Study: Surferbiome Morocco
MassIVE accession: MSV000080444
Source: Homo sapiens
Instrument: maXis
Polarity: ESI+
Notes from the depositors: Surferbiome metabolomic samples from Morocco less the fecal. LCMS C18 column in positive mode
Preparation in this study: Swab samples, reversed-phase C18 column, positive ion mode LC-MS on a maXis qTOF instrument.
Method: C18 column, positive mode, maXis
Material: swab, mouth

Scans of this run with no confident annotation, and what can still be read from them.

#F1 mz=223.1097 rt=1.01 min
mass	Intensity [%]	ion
166.0886	100	C9H12NO2+ loss of C2H3NO
223.1106	71	C11H15N2O3+ (precursor)
120.0827	66	C8H10N+
177.1037	46	C10H13N2O+ loss of CH2O2
88.1124	20
137.0656	14
90.0564	13	C3H8NO2+
195.9753	13
145.1398	12
149.0656	12
What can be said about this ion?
Tentatively Glycyl-phenylalanine, NCC(=O)NC(Cc1ccccc1)C(=O)O or a related isomer (C11H14N2O3, [M+H]+). Confidence 0.56.
Possible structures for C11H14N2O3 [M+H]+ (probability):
- 0.56 Glycyl-phenylalanine, NCC(=O)NC(Cc1ccccc1)C(=O)O
- 0.44 not listed

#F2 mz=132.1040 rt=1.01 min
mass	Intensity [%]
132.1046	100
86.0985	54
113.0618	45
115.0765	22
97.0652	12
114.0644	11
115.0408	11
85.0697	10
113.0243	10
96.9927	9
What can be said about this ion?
Best ion formula, uncertain: C6H14NO2+.

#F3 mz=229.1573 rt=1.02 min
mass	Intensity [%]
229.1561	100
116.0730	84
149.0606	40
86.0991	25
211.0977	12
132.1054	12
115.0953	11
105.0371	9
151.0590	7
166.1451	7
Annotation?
Likely formula C11H20N2O3 ([M+H]+, ion C11H21N2O3+).

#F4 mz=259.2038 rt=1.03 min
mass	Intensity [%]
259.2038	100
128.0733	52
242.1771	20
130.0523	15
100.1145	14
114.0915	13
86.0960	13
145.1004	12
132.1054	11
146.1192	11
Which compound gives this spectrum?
Best ion formula, uncertain: C13H27N2O3+.

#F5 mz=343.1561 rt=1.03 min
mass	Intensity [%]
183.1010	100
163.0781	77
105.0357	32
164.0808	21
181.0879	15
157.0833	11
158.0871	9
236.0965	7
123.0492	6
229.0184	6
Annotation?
Best ion formula, uncertain: C20H23O5+.

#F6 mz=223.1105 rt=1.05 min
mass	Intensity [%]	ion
223.1103	100	C11H15N2O3+ (precursor)
166.0887	77	C9H12NO2+ loss of C2H3NO
120.0834	72	C8H10N+
131.0561	34
90.0571	26	C3H8NO2+
195.1107	19
177.1026	15	C10H13N2O+ loss of CH2O2
184.0788	15
89.0590	14
186.0737	14
Identity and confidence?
Tentatively Glycyl-phenylalanine, NCC(=O)NC(Cc1ccccc1)C(=O)O or a related isomer (C11H14N2O3, [M+H]+). Confidence 0.56.
Possible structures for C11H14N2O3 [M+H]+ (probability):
- 0.56 Glycyl-phenylalanine, NCC(=O)NC(Cc1ccccc1)C(=O)O
- 0.44 not listed

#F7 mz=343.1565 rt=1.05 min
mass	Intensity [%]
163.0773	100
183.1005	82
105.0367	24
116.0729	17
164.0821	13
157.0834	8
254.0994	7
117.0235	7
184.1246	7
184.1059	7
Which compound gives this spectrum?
Likely Di(propylene glycol) dibenzoate, CC(COCC(C)OC(=O)c1ccccc1)OC(=O)c1ccccc1 or a close isomer (C20H22O5, [M+H]+).

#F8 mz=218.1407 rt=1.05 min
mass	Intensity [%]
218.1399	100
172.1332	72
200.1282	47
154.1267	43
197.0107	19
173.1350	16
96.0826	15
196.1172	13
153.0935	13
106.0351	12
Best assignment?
Ion formula C10H20NO4+; adduct and structure open.
